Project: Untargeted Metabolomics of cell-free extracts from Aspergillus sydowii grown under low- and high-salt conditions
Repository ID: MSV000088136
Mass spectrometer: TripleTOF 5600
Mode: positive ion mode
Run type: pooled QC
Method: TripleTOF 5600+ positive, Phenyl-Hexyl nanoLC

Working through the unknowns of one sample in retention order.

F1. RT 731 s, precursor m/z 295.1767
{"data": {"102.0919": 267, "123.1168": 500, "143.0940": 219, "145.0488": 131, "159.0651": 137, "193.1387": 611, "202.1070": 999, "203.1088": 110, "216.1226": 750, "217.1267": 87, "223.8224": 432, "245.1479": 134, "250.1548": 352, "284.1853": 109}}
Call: Losses from the precursor: CH3NO to 250.1548. No confident formula. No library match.

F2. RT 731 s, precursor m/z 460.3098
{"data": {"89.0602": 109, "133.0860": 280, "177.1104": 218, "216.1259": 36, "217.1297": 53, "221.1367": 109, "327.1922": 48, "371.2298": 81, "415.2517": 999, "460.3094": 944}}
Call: Losses from the precursor: C2H7N to 415.2517. Low-mass fragments fit 89.0602 C4H9O2+. No confident formula. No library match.

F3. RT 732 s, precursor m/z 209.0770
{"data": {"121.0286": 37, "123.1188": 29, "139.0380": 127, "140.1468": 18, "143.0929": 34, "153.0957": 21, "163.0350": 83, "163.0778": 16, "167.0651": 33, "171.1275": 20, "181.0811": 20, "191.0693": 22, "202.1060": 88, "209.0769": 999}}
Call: Best ion formula, uncertain: C9H14NaO4+. Another ion of the same compound would help confirm this.

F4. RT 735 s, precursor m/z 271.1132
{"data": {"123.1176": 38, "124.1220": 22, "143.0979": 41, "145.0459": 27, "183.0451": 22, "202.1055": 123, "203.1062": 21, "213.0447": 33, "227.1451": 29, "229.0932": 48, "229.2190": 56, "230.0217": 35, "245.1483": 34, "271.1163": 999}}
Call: Low-mass fragments fit 123.1176 C9H15+. No confident formula. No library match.

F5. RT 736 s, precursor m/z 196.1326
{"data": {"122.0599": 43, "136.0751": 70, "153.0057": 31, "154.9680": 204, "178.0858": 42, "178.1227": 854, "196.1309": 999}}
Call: Losses from the precursor: H2O to 178.1227. Ranked ion formulas (unconfirmed): C11H18NO2+ 0.95. If right, neutral C11H17NO2, [M+H]+. Under C11H18NO2+: peaks explained: 178.1227 C11H16NO+, 136.0751 C8H10NO+, 122.0599 C7H8NO+. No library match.

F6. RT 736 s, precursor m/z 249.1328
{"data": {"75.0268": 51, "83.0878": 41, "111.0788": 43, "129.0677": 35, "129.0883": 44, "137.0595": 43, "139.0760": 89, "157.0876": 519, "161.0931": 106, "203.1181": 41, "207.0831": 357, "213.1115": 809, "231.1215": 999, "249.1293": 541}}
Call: Losses from the precursor: 2 H2O to 213.1115. Ranked ion formulas (unconfirmed): C11H21O6+ 0.81. If right, neutral C11H20O6, [M+H]+. Under C11H21O6+: peaks explained: 231.1215 C11H19O5+, 213.1115 C11H17O4+, 157.0876 C8H13O3+, 139.0760 C8H11O2+, 137.0595 C8H9O2+. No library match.

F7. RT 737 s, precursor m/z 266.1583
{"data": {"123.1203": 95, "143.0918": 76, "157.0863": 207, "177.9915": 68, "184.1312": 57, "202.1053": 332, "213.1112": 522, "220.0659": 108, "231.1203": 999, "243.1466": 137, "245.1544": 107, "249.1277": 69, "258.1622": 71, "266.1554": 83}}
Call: Losses from the precursor: H2O + NH3 to 231.1203. Low-mass fragments fit 143.0918 C5H11N4O+. No confident formula. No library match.

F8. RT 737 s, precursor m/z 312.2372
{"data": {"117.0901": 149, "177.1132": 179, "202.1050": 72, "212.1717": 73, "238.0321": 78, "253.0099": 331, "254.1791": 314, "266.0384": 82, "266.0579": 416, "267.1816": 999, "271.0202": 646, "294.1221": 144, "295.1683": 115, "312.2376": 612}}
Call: Best ion formula, uncertain: C14H34NO6+. The call may need more than this one scan.

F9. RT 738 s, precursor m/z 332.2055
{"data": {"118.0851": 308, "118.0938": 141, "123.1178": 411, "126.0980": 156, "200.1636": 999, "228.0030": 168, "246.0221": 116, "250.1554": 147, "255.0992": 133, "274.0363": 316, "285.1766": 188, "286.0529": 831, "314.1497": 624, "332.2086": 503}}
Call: Losses from the precursor: C5H8O4 to 200.1636. Low-mass fragments fit 123.1178 C9H15+, 118.0851 C5H12NO2+. No confident formula. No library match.

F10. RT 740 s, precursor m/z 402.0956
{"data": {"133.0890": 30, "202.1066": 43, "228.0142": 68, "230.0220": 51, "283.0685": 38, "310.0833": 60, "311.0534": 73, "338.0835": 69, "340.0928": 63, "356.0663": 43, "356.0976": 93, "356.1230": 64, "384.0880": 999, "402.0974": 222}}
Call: Losses from the precursor: H2O to 384.0880. Ranked ion formulas (unconfirmed): C15H20N3O8S+ 0.32. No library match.

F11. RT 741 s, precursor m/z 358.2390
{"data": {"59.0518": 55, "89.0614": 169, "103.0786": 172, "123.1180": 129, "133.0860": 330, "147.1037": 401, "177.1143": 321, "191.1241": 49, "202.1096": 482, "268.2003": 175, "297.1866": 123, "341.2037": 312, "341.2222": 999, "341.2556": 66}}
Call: Best ion formula, uncertain: C15H36NO8+. This scan alone may not settle the call.

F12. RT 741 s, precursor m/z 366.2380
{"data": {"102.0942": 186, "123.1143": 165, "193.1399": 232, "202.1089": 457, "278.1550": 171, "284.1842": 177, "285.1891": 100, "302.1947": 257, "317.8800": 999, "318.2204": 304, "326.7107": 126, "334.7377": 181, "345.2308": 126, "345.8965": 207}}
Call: Best ion formula, uncertain: C17H33N3NaO4+. Another ion of the same compound would help confirm this. Some main peaks are unassigned, so the spectrum may be mixed.

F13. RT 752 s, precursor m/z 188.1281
{"data": {"71.0519": 77, "72.0829": 457, "118.0871": [700, "C5H12NO2+ (loss of C4H6O)"], "128.9512": 64, "141.9564": 170, "142.1237": [612, "C8H16NO+ (loss of CH2O2)"], "142.9682": 52, "144.0768": 30, "146.9573": 36, "146.9801": 43, "156.1044": 31, "170.1188": [401, "C9H16NO2+ (loss of H2O)"], "171.0992": 28, "188.1284": [999, "C9H18NO3+ precursor"]}}
Call: Likely formula C9H17NO3 ([M+H]+, ion C9H18NO3+). This scan alone may not settle the call.

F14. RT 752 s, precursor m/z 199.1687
{"data": {"55.0569": 50, "69.0727": 199, "71.0492": [51, "C4H7O+"], "111.0421": 37, "111.1172": [999, "C8H15+ (loss of C4H8O2)"], "141.0396": 58, "153.0017": 52, "157.9734": 87, "158.0495": 34, "181.0855": 75, "181.0969": 51, "181.1273": 51, "181.1612": 34, "199.1682": [714, "C12H23O2+ precursor"]}}
Call: Ion formula C12H23O2+; adduct and structure open. This scan alone may not settle the call.

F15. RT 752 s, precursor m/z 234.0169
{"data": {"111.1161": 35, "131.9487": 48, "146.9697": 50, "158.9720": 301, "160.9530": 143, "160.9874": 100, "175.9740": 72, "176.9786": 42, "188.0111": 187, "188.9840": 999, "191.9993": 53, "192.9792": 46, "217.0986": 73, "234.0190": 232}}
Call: Likely inorganic or metal-containing ion.

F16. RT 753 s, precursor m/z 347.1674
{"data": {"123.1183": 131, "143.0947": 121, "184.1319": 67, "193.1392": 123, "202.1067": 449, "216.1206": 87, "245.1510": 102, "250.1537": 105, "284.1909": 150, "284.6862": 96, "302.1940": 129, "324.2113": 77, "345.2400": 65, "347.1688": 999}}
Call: Low-mass fragments fit 123.1183 C9H15+. No confident formula. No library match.

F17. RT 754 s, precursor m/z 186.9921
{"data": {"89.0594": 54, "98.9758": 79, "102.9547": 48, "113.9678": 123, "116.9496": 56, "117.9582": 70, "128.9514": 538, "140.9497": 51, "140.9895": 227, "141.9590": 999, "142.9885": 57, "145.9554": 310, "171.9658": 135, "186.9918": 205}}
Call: Likely inorganic or metal-containing ion.

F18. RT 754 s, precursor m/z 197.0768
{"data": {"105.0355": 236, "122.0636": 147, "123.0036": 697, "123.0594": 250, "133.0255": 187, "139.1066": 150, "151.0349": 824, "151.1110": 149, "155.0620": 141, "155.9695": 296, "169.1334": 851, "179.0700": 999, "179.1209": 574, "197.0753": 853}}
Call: Losses from the precursor: C2H6O to 151.0349. No confident formula. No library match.

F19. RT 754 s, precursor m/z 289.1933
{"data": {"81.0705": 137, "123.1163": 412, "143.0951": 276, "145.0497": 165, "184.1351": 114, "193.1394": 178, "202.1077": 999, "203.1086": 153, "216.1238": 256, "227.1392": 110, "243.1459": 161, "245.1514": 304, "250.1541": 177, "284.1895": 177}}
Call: Low-mass fragments fit 81.0705 C6H9+. No confident formula. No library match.

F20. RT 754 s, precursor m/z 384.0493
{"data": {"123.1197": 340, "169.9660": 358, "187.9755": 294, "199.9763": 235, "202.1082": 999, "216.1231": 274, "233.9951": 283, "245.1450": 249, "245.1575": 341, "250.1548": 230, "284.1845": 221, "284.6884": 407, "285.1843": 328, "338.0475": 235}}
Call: Losses from the precursor: CH2O2 to 338.0475. No confident formula. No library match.

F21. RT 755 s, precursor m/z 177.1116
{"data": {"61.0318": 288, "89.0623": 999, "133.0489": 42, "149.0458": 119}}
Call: Ion formula C8H17O4+; adduct and structure open. This scan alone may not settle the call. Some main peaks are unassigned, so the spectrum may be mixed.

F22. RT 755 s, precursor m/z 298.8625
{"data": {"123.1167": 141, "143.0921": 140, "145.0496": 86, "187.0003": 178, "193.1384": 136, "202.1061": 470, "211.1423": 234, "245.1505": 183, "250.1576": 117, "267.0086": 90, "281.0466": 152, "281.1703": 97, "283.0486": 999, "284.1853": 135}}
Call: Best ion formula, uncertain: C9H3BrCl2NaO+. Some main peaks are unassigned, so the spectrum may be mixed.

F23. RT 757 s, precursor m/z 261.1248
{"data": {"120.0801": [124, "C8H10N+"], "170.0696": 49, "170.0938": 22, "173.0138": 85, "187.1208": 51, "197.1311": 59, "202.0988": 18, "215.0742": 67, "215.1184": [418, "C13H15N2O+ (loss of CH2O2)"], "233.1357": 19, "243.1149": [150, "C14H15N2O2+ (loss of H2O)"], "243.1449": 33, "245.1443": 50, "261.1248": [999, "C14H17N2O3+ precursor"]}}
Call: Likely formula C14H16N2O3 ([M+H]+, ion C14H17N2O3+).
Ranked candidates for C14H16N2O3 [M+H]+: O=C(NC(Cc1ccccc1)C(=O)O)C1=NCCC1 (in silico) 0.07 | C#CCNCC(=O)NC(Cc1ccccc1)C(=O)O 0.07 | not listed 0.86

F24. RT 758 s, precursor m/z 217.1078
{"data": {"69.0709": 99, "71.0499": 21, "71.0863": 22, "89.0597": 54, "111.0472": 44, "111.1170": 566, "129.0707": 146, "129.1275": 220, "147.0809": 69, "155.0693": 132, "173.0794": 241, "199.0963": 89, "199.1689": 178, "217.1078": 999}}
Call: Low-mass fragments fit 111.1170 C8H15+, 89.0597 C4H9O2+, 69.0709 C5H9+. No confident formula. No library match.

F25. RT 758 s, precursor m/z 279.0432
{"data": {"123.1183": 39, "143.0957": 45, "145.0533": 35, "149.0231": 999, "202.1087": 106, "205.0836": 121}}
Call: Ranked ion formulas (unconfirmed): C12H11N2O4S+ 0.11. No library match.

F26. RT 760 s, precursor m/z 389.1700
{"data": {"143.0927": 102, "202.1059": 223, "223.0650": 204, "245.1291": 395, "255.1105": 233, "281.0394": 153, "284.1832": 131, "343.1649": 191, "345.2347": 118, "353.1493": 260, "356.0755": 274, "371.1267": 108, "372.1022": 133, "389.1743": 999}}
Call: Losses from the precursor: 2 H2O to 353.1493, CH2O2 to 343.1649. No confident formula. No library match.

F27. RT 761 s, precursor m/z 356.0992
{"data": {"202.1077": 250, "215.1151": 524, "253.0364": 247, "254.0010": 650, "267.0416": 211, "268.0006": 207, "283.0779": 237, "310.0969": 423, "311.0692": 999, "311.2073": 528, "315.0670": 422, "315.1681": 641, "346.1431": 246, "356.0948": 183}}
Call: Losses from the precursor: CH2O2 to 310.0969. No confident formula. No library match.

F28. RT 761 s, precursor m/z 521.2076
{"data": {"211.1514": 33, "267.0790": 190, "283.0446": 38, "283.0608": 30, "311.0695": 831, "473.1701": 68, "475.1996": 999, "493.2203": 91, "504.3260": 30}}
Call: Ranked ion formulas (unconfirmed): C29H33N2O5S+ 0.10. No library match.

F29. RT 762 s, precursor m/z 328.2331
{"data": {"73.0675": 39, "89.0619": 59, "117.0917": [115, "C6H13O2+"], "133.0850": [117, "C6H13O3+"], "161.1172": [89, "C8H17O3+"], "177.1130": [80, "C8H17O4+"], "202.1069": 80, "254.0026": 32, "267.1816": [43, "C12H27O6+ (loss of C2H7NO)"], "311.2077": [999, "C14H31O7+ (loss of NH3)"]}}
Call: [M+NH4]+ of C14H30O7; best candidate, uncertain: CCOCCOCCOCCOCCOCCOCCO. This scan alone may not settle the call.
Ranked candidates for C14H30O7 [M+NH4]+: CCOCCOCCOCCOCCOCCOCCO 0.62 | not listed 0.38
